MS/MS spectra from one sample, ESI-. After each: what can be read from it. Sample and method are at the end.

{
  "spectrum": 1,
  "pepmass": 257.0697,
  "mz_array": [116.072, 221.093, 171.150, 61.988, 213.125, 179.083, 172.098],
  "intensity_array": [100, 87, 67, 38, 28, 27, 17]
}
Tentative composition C11H14ClN2O3-. Another ion of the same compound would help confirm this.
Peaks: m/z 221.093 C11H13N2O3- loss of HCl; m/z 179.083 C9H11N2O2- loss of C2H3ClO; m/z 116.072 C5H10NO2- loss of C6H4ClNO

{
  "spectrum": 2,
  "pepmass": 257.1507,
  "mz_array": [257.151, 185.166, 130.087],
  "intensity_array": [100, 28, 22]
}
Likely formula C12H22N2O4 ([M-H]-, ion C12H21N2O4-). Class: Carboxylic acids and derivatives.
Peaks: m/z 257.151 C12H21N2O4- precursor; m/z 185.166 C10H21N2O- loss of C2O3; m/z 130.087 C6H12NO2- loss of C6H9NO2

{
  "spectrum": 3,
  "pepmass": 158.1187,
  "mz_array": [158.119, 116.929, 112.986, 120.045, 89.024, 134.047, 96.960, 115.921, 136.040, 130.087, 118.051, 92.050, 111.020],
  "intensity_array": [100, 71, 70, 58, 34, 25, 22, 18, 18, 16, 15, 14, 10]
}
Precursor loses C2H4 to 130.087. Fragments with one fitting formula: 130.087 C6H12NO2-. Formula: undetermined. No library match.

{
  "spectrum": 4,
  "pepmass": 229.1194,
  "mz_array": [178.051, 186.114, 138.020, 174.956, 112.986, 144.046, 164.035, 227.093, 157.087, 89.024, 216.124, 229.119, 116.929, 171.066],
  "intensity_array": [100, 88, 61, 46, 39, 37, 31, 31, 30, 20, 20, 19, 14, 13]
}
Precursor loses HNCO to 186.114. Fragments with one fitting formula: 171.066 C8H11O4-, 157.087 C8H13O3-, 89.024 C3H5O3-. Formula: undetermined. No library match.

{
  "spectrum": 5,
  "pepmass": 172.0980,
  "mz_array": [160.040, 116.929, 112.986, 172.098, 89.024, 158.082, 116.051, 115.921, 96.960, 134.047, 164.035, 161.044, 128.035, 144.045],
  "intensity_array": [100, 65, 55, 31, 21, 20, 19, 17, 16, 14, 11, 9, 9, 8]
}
Fragments with one fitting formula: 158.082 C7H12NO3-, 128.035 C5H6NO3-, 89.024 C3H5O3-. Formula: undetermined. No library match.

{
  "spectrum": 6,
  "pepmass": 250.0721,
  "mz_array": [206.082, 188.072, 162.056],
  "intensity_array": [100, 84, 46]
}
Likely formula C12H13NO5 ([M-H]-, ion C12H12NO5-).
Peaks: m/z 206.082 C11H12NO3- loss of CO2; m/z 188.072 C11H10NO2- loss of CH2O3; m/z 162.056 C9H8NO2- loss of C3H4O3

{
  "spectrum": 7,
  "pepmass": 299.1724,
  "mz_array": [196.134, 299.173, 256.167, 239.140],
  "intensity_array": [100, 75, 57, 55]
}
Likely formula C13H24N4O4 ([M-H]-, ion C13H23N4O4-).
Peaks: m/z 299.173 C13H23N4O4- precursor; m/z 256.167 C12H22N3O3- loss of HNCO; m/z 239.140 C12H19N2O3- loss of CH4N2O; m/z 196.134 C11H18NO2- loss of C2H5N3O2

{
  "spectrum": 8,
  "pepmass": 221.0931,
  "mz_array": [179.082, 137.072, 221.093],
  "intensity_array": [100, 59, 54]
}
Likely formula C11H14N2O3 ([M-H]-, ion C11H13N2O3-).
Ranked candidates for C11H14N2O3 [M-H]-: CC(=O)Nc1cc(C)nc(C)c1OC(C)=O: 9%; CC(=O)Nc1cc(C)cc(NC(C)=O)c1O (in silico): 3%; CC(=O)Nc1cc(O)c(C)c(NC(C)=O)c1 (in silico): 3%; not listed: 85%
Peaks: m/z 221.093 C11H13N2O3- precursor; m/z 179.082 C9H11N2O2- loss of C2H2O; m/z 137.072 C7H9N2O- loss of C4H4O2

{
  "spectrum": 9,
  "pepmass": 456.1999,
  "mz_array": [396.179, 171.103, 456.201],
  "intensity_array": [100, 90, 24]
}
Tentatively the lipid LPC 9:1;O (C17H34NO8P, [M+HCOO]-).
Peaks: m/z 456.201 C18H35NO10P- precursor; m/z 396.179 C16H31NO8P- loss of C2H4O2; m/z 171.103 C9H15O3-

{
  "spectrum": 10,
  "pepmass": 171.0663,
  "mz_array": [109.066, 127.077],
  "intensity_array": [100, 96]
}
Likely formula C8H12O4 ([M-H]-, ion C8H11O4-).
Peaks: m/z 127.077 C7H11O2- loss of CO2; m/z 109.066 C7H9O- loss of CH2O3

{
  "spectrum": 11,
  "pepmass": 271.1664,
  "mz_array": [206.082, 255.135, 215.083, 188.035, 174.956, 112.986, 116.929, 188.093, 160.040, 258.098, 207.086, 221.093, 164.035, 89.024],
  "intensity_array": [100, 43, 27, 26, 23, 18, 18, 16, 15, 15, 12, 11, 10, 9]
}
The ion is C13H23N2O4-. This scan alone may not settle the call. Some main peaks are unassigned, so the spectrum may be mixed.

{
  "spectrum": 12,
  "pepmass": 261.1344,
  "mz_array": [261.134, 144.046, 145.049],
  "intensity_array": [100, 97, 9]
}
Tentative composition C12H21O6-.

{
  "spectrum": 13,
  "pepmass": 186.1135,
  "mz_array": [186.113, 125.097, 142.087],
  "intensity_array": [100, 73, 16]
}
Tentatively 9-amino-9-oxononanoic acid, NC(=O)CCCCCCCC(=O)O (C9H17NO3, [M-H]-). This scan alone may not settle the call.
Ranked candidates for C9H17NO3 [M-H]-: 9-amino-9-oxononanoic acid, NC(=O)CCCCCCCC(=O)O: 56%; 8-amino-2-methyl-8-oxooctanoic acid, CC(CCCCCC(N)=O)C(=O)O: 4%; not listed: 40%
Peaks: m/z 186.113 C9H16NO3- precursor; m/z 142.087 C7H12NO2- loss of C2H4O; m/z 125.097 C8H13O- loss of CH3NO2

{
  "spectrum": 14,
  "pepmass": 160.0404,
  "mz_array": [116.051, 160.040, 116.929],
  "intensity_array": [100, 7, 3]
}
Likely formula C9H7NO2 ([M-H]-, ion C9H6NO2-).
Ranked candidates for C9H7NO2 [M-H]-: Indole-3-carboxylic acid, O=C(O)c1c[nH]c2ccccc12: 15%; Indole-2-carboxylic acid, O=C(O)c1cc2ccccc2[nH]1: 5%; not listed: 80%
Peaks: m/z 160.040 C9H6NO2- precursor; m/z 116.051 C8H6N- loss of CO2

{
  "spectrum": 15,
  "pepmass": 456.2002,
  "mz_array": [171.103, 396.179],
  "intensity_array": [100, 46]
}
Tentatively the lipid LPC 9:1;O (C17H34NO8P, [M+HCOO]-).
Peaks: m/z 396.179 C16H31NO8P- loss of C2H4O2; m/z 171.103 C9H15O3-

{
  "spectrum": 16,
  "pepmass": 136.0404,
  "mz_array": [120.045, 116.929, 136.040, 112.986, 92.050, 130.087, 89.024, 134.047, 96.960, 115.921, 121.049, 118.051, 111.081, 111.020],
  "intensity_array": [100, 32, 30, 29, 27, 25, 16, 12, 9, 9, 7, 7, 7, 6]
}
Likely formula C7H7NO2 ([M-H]-, ion C7H6NO2-).

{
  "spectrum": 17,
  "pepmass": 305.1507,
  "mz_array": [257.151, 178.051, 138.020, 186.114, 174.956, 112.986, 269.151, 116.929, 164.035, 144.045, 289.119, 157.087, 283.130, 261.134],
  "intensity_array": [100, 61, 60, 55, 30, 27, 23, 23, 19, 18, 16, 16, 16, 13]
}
Fragments with one fitting formula: 157.087 C8H13O3-. Ranked ion formulas (unconfirmed): C16H21N2O4- (69% of fragment height). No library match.

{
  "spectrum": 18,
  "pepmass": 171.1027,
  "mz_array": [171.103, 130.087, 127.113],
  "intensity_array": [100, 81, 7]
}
Tentative composition C9H15O3-.

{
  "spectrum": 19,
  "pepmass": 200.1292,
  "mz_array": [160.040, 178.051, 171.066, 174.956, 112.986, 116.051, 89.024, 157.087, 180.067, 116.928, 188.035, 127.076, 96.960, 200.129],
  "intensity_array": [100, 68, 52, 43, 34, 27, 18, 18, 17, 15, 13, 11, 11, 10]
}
Fragments with one fitting formula: 157.087 C8H13O3-, 127.076 C7H11O2-, 89.024 C3H5O3-. Formula: undetermined. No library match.

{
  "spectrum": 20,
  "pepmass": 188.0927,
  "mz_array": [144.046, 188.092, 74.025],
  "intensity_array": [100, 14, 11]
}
Likely formula C8H15NO4 ([M-H]-, ion C8H14NO4-).

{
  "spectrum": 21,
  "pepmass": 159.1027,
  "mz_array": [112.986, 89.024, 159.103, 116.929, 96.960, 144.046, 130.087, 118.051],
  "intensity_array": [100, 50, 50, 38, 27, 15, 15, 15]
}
Fragments with one fitting formula: 130.087 C6H12NO2-, 89.024 C3H5O3-. Formula: undetermined. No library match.

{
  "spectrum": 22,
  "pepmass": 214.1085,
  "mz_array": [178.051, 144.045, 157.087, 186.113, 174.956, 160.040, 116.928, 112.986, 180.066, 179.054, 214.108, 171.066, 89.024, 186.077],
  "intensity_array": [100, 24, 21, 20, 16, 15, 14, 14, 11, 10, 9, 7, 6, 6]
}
Precursor loses CO to 186.113. Fragments with one fitting formula: 171.066 C8H11O4-, 157.087 C8H13O3-, 89.024 C3H5O3-. Formula: undetermined. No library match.

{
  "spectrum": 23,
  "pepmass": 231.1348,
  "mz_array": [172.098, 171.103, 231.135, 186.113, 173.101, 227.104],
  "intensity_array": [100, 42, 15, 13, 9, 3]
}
Likely formula C10H20N2O4 ([M-H]-, ion C10H19N2O4-).
Peaks: m/z 231.135 C10H19N2O4- precursor; m/z 186.113 C9H16NO3- loss of CH3NO; m/z 172.098 C8H14NO3- loss of C2H5NO; m/z 171.103 C9H15O3- loss of CH4N2O

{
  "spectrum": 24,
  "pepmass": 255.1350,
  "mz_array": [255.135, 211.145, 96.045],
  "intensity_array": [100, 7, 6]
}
Likely formula C12H20N2O4 ([M-H]-, ion C12H19N2O4-).
Peaks: m/z 255.135 C12H19N2O4- precursor; m/z 211.145 C11H19N2O2- loss of CO2; m/z 96.045 C5H6NO- loss of C7H13NO3

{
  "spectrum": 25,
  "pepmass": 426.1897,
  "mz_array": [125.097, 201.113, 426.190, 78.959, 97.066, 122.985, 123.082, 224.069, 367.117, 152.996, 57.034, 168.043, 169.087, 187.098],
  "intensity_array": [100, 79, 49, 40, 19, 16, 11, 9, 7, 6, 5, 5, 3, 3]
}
Tentatively the lipid LPC 9:1;O2 (C17H34NO9P, [M-H]-).
Peaks: m/z 426.190 C17H33NO9P- precursor; m/z 367.117 C14H24O9P- loss of C3H9N; m/z 224.069 C7H15NO5P-; m/z 201.113 C10H17O4-; m/z 168.043 C4H11NO4P-; m/z 152.996 C3H6O5P-; m/z 125.097 C8H13O-; m/z 123.082 C8H11O-; m/z 122.985 C2H4O4P-; m/z 97.066 C6H9O-; m/z 78.959 O3P-; m/z 57.034 C3H5O-

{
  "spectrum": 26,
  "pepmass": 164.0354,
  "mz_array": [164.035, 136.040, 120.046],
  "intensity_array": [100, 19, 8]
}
Likely formula C8H7NO3 ([M-H]-, ion C8H6NO3-).
Ranked candidates for C8H7NO3 [M-H]-: 5-Pyridoxolactone, Cc1ncc2c(c1O)COC2=O: 29%; 4-Pyridoxolactone, Cc1ncc2c(c1O)C(=O)OC2: 8%; Formylanthranilic acid, O=CNc1ccccc1C(=O)O: 8%; Isatinic acid, Nc1ccccc1C(=O)C(=O)O: 4%; not listed: 51%
Peaks: m/z 164.035 C8H6NO3- precursor; m/z 136.040 C7H6NO2- loss of CO; m/z 120.046 C7H6NO- loss of CO2

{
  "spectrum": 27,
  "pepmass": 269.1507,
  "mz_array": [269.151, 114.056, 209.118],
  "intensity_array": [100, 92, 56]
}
Likely formula C13H22N2O4 ([M-H]-, ion C13H21N2O4-). Class: Carboxylic acids and derivatives.
Peaks: m/z 269.151 C13H21N2O4- precursor; m/z 209.118 C12H17O3- loss of CH4N2O; m/z 114.056 C5H8NO2- loss of C8H13NO2

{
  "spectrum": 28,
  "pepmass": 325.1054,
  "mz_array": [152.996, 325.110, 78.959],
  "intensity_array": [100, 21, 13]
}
Likely formula C12H23O8P ([M-H]-, ion C12H22O8P-). Class: Glycerophospholipids.
Peaks: m/z 152.996 C3H6O5P- loss of C9H16O3; m/z 78.959 O3P-

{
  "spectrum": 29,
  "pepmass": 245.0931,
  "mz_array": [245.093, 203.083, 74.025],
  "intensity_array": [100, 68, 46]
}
Likely N-Acetyltryptophan, CC(=O)NC(Cc1c[nH]c2ccccc12)C(=O)O (C13H14N2O3, [M-H]-).
Ranked candidates for C13H14N2O3 [M-H]-: N-Acetyltryptophan, CC(=O)NC(Cc1c[nH]c2ccccc12)C(=O)O: 87%; not listed: 13%
Peaks: m/z 245.093 C13H13N2O3- precursor; m/z 203.083 C11H11N2O2- loss of C2H2O; m/z 74.025 C2H4NO2- glycinate
